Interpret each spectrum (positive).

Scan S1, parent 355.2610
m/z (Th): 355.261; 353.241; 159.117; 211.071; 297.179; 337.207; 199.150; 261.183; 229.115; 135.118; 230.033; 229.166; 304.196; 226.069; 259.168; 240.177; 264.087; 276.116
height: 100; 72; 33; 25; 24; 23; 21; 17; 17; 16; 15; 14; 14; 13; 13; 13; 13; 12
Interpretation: Best ion formula, uncertain: C24H35O2+. This scan alone may not settle the call. Retention 4.7 min.

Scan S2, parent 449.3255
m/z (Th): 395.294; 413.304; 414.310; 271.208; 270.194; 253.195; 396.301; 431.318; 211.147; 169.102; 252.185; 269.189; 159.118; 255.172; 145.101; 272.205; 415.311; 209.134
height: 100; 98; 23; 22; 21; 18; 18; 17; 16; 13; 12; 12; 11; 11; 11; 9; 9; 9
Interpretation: The ion is C27H45O5+. This scan alone may not settle the call. Retention 4.5 min.
Fragment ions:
- 145.101 C11H13+
- 211.147 C16H19+
- 395.294 C27H39O2+
- 396.301 C27H40O2+•
- 413.304 C27H41O3+
Ranked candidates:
- 0.13 CC(CCCC(C)C1CCC2C3C(O)CC4CC(O)C(O)CC4(C)C3CC(O)C12C)C(=O)O as [M+H-H2O]+
- 0.05 CC(CCC(O)C(C)C1CCC2C3C(O)CC4CC(O)CCC4(C)C3CC(O)C12C)C(=O)O as [M+H-H2O]+
- 0.03 CC1C2C(CC3C4CCC5CC(O)CC(O)C5(C)C4CCC32C)OC12CCC(C)(O)CO2 as [M+H]+
- 0.79 other

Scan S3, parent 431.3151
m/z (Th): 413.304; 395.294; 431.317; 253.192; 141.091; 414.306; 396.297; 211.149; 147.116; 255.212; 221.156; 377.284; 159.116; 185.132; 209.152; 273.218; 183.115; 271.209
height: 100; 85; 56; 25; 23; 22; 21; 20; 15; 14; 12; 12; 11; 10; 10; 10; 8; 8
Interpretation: Losses from the precursor: H2O to 413.304, 2 H2O to 395.294, 3 H2O to 377.284. Ranked ion formulas (unconfirmed): C27H43O4+, score 0.95. If C27H43O4+: assigned ions: 413.304 C27H41O3+, 395.294 C27H39O2+, 377.284 C27H37O+, 209.152 C13H21O2+, 185.132 C14H17+, 183.115 C14H15+, 159.116 C12H15+, 147.116 C11H15+, 141.091 C8H13O2+. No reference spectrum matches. Retention 4.5 min.

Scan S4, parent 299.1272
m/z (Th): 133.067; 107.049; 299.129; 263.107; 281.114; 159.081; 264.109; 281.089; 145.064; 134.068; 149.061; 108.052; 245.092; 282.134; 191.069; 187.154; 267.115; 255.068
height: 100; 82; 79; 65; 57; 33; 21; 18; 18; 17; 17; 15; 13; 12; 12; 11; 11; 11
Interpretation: The ion is C18H19O4+. This scan alone may not settle the call. Retention 4.5 min.

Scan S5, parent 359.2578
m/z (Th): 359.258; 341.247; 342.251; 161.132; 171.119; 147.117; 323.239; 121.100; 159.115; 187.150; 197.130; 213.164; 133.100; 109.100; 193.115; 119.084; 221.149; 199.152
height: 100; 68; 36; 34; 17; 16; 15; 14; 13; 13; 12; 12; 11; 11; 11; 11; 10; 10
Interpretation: The ion is C23H35O3+. Retention 4.5 min.

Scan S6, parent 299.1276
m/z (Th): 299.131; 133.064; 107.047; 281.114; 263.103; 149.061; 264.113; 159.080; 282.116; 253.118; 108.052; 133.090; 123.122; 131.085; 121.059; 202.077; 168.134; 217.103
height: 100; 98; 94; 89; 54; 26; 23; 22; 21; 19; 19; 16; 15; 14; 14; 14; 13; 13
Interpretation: Fragments with one fitting formula: 131.085 C10H11+. No formula scored well. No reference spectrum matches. Retention 4.5 min.

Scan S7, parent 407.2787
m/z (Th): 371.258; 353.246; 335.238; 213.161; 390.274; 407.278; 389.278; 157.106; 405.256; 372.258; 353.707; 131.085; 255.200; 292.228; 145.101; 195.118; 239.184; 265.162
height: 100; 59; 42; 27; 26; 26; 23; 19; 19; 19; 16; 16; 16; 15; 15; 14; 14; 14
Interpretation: Losses from the precursor: 2 H2O to 371.258, 3 H2O to 353.246. Fragments with one fitting formula: 145.101 C11H13+, 131.085 C10H11+. No formula scored well. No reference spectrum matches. Retention 4.7 min.

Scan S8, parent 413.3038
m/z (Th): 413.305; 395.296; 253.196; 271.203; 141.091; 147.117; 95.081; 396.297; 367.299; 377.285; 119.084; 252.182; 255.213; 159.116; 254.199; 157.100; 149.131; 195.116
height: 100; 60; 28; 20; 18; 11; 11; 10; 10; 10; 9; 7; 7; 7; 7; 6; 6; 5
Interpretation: Best ion formula, uncertain: C27H41O3+. Retention 4.5 min.

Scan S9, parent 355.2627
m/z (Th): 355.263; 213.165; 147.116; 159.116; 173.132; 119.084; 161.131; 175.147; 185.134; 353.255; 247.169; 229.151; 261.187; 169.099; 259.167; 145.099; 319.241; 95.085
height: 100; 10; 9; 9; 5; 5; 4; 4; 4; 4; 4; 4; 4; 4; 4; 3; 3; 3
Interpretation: The ion is C24H35O2+. May be an in-source fragment. Retention 4.7 min.

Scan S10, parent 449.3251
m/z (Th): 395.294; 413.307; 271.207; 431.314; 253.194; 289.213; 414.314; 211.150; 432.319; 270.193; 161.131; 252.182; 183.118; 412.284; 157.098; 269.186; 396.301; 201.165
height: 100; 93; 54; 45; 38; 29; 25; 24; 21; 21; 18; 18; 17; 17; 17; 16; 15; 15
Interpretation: The ion is C27H45O5+. Retention 4.5 min.

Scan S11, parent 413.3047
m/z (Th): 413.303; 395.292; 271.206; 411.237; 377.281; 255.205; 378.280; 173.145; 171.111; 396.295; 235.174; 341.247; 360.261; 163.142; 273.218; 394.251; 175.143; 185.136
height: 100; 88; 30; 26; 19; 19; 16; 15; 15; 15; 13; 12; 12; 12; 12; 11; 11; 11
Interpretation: Best ion formula, uncertain: C27H41O3+. Retention 4.5 min.

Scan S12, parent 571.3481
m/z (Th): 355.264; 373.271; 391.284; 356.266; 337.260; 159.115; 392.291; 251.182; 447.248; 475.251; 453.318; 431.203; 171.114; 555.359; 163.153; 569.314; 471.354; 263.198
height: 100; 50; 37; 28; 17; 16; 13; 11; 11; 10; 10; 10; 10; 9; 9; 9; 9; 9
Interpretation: Best ion formula, uncertain: C30H51O10+. Retention 4.7 min.

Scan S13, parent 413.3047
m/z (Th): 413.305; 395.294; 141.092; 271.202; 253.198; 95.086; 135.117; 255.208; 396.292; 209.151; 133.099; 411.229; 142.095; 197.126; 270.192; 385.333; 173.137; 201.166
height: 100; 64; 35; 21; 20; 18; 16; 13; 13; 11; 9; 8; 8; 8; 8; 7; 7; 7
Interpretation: The ion is C27H41O3+. Retention 4.5 min.

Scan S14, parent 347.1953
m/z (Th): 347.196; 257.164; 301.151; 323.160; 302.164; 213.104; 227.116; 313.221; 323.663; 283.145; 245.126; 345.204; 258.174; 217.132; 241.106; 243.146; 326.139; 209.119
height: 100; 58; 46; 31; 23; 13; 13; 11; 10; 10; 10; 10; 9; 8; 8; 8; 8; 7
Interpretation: Best ion formula, uncertain: C19H27N2O4+. This scan alone may not settle the call. Retention 4.5 min.

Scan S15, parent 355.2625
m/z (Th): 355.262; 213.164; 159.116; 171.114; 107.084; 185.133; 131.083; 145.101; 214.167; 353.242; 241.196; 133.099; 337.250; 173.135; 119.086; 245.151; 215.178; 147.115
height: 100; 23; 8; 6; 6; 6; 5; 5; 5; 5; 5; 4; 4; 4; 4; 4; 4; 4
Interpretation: The ion is C24H35O2+. This scan alone may not settle the call. Retention 4.7 min.

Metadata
Sample origin: Mus musculus
Acquired on: maXis
This injection: health: autism spectrum disorder model
Title: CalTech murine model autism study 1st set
